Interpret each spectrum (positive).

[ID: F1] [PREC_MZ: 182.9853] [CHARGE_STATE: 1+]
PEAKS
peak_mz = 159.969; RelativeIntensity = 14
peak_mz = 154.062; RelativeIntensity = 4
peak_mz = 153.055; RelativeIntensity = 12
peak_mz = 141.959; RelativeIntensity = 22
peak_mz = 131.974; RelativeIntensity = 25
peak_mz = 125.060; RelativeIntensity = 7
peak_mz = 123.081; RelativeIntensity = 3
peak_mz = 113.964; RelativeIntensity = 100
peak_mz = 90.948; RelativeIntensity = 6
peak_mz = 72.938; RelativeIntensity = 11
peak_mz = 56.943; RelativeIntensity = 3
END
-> Likely inorganic or metal-containing ion. Confidence 0.80. Retention 2.2 min.

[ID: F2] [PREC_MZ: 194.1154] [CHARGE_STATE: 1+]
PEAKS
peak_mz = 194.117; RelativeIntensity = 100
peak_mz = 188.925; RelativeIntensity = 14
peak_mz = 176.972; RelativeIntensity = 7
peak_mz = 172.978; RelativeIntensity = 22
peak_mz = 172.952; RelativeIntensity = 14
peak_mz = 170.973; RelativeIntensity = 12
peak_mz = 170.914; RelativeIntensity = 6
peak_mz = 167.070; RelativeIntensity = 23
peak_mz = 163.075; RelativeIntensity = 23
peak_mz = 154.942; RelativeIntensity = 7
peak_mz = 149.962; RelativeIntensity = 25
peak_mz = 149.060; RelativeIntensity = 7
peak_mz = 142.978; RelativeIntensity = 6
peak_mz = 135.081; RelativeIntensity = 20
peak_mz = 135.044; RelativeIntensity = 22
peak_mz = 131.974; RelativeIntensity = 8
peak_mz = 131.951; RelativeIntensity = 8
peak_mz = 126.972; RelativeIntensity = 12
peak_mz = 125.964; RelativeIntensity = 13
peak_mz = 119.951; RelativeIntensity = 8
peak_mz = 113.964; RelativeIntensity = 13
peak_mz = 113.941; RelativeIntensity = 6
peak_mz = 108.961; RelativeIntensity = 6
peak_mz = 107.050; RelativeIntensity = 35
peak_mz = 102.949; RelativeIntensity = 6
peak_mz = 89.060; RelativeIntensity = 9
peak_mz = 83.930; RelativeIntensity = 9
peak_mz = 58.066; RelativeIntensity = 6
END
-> Likely inorganic or metal-containing ion. A better scan would help confirm this. Confidence 0.78. Retention 2.3 min.

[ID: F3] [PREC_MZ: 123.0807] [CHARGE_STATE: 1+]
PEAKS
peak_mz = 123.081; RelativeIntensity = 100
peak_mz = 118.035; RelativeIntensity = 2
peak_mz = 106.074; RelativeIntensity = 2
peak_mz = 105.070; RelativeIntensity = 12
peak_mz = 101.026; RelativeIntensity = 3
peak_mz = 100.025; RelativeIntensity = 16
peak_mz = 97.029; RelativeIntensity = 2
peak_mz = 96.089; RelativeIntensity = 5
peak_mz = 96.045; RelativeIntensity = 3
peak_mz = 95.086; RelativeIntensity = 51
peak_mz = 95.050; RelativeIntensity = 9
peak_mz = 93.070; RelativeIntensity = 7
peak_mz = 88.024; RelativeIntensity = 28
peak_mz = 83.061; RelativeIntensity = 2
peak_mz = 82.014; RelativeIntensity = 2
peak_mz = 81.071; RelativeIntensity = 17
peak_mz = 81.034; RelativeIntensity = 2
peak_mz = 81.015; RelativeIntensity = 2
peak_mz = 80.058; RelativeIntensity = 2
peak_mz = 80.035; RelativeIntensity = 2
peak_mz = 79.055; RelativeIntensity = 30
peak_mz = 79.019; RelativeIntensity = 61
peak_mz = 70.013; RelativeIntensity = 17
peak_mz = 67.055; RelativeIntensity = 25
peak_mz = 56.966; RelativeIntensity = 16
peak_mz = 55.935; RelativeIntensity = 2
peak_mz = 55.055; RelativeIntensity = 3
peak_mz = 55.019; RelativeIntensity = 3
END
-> C8H11O+; most likely C8H10O as [M+H]+. No structure assigned. Confidence 0.86. Retention 2.2 min.
Peaks: 55.019 C3H3O+ (loss of C5H8) | 55.055 C4H7+ (loss of C4H4O) | 67.055 C5H7+ (loss of C3H4O) | 79.019 C5H3O+ (loss of C3H8) | 79.055 C6H7+ (loss of C2H4O) | 81.071 C6H9+ (loss of C2H2O) | 93.070 C7H9+ (loss of CH2O) | 95.050 C6H7O+ (loss of C2H4) | 95.086 C7H11+ (loss of CO) | 105.070 C8H9+ (loss of H2O) | 123.081 precursor

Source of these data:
Organism or sample type: Homo sapiens
MS platform: Q Exactive
Study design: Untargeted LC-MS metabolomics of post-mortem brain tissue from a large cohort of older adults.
Material: brain tissue
Data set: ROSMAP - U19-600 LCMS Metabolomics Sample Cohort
